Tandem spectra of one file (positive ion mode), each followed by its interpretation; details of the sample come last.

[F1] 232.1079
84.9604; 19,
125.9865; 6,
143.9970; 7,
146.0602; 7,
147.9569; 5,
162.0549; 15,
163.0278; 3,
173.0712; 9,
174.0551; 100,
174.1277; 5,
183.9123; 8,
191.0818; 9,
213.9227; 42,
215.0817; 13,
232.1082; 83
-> Tentative composition C12H14N3O2+. The call may need more than this one scan. RT 271 s.
Peaks:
m/z 146.0602 C9H8NO+ (loss of C3H6N2O)
m/z 162.0549 C9H8NO2+ (loss of C3H6N2)
m/z 173.0712 C10H9N2O+ (loss of C2H5NO)
m/z 174.0551 C10H8NO2+ (loss of C2H6N2)
m/z 191.0818 C10H11N2O2+ (loss of C2H3N)
m/z 215.0817 C12H11N2O2+ (loss of NH3)
m/z 232.1082 C12H14N3O2+ precursor

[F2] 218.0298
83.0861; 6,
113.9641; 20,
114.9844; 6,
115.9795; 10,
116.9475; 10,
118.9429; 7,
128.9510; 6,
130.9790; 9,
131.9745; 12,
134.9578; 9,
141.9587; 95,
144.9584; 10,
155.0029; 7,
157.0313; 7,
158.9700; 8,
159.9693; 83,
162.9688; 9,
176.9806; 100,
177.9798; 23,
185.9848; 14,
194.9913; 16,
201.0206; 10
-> Reads as inorganic or metal-containing ion. RT 275 s.

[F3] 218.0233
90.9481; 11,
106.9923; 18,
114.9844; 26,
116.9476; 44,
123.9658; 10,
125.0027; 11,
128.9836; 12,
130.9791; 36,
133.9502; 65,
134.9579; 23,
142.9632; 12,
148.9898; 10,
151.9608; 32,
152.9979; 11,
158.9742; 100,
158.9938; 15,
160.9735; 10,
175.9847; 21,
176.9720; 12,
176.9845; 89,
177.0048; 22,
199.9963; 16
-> Reads as inorganic or metal-containing ion. RT 275 s.

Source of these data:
Mass spectrometer: Q Exactive
Run type: blank
Method: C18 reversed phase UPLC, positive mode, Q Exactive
Dataset: Massive Cotton pos gutcontent faeces
